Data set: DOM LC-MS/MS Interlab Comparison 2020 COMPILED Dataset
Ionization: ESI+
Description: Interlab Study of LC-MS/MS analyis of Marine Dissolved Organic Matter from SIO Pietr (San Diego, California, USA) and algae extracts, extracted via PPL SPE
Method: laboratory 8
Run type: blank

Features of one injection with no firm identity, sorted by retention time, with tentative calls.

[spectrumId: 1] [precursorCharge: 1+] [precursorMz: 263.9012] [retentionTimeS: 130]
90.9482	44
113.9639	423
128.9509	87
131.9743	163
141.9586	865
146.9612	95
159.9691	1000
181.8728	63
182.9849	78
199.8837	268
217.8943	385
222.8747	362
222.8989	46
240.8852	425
Reads as inorganic or metal-containing ion.

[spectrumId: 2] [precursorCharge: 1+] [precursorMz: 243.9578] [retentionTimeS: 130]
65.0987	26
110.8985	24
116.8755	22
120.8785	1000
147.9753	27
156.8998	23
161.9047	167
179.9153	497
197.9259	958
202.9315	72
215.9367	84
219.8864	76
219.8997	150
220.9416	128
Reads as inorganic or metal-containing ion.

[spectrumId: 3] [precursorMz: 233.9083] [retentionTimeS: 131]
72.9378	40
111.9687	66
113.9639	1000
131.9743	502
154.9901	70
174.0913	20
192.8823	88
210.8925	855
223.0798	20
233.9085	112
Reads as inorganic or metal-containing ion.

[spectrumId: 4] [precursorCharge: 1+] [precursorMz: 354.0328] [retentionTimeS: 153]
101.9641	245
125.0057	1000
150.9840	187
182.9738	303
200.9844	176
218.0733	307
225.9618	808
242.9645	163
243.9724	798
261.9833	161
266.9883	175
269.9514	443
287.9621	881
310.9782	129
Reads as inorganic or metal-containing ion.

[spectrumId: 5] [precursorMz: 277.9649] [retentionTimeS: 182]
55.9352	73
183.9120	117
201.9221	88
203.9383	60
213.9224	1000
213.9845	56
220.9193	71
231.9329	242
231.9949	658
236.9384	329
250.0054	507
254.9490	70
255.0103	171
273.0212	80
Reads as inorganic or metal-containing ion.

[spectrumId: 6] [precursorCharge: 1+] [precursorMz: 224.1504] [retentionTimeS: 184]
86.0354	50
113.9639	79
126.0662	63 <C5H8N3O+ loss of C5H10N2>
131.9743	42
141.9587	77
155.9745	71
156.9825	25
159.9691	105
168.0879	1000 <C6H10N5O+ loss of C4H8>
177.9563	45
200.9722	84
217.2204	44
217.2340	59
224.1503	931 <C10H18N5O+ (precursor)>
Likely formula C10H17N5O ([M+H]+, ion C10H18N5O+). Likely class: Triazines.
Possible structures for C10H17N5O [M+H]+ (probability): 0.22 CC(C)(C)Nc1nc(NC2CC2)nc(=O)[nH]1; 0.14 C=CCOc1nc(N)nc(NC(C)(C)C)n1 (in silico); 0.64 none of these

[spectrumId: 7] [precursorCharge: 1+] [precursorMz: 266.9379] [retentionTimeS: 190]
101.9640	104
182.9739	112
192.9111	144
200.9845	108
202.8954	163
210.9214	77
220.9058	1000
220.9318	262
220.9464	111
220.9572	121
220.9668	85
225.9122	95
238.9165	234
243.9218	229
Reads as inorganic or metal-containing ion.

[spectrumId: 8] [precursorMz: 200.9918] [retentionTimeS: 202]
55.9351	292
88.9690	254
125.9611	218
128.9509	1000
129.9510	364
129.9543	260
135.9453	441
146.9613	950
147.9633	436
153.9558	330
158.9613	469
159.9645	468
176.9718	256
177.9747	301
Reads as inorganic or metal-containing ion.

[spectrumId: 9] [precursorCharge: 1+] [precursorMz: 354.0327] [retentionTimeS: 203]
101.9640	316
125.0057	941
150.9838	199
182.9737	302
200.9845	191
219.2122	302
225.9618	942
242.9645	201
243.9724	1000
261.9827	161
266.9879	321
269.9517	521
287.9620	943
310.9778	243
Reads as inorganic or metal-containing ion.

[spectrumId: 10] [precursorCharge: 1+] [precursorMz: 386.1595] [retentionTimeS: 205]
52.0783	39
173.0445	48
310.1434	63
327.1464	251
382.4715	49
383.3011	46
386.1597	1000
Ion formula probably C21H24NO6+.

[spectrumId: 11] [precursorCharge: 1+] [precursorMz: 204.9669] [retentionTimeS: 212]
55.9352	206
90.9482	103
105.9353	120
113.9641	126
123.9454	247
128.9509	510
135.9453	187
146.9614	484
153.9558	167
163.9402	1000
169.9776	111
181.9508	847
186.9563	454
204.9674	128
Reads as inorganic or metal-containing ion.

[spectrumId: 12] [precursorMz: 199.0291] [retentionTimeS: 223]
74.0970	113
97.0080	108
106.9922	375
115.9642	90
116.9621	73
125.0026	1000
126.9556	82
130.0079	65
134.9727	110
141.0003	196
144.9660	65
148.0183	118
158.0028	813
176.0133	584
No annotation.

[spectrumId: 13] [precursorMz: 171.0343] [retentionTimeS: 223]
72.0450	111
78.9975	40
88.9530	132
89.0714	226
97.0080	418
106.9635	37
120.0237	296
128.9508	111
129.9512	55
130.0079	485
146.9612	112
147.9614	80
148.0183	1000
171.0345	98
No annotation.

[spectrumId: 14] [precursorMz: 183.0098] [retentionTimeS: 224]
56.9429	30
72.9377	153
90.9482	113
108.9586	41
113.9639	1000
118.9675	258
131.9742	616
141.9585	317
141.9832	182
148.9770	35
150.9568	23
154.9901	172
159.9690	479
Reads as inorganic or metal-containing ion.

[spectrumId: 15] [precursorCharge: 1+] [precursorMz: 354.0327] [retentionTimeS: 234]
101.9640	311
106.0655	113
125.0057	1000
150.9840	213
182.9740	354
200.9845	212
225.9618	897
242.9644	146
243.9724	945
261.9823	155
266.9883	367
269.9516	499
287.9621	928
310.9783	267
Reads as inorganic or metal-containing ion.
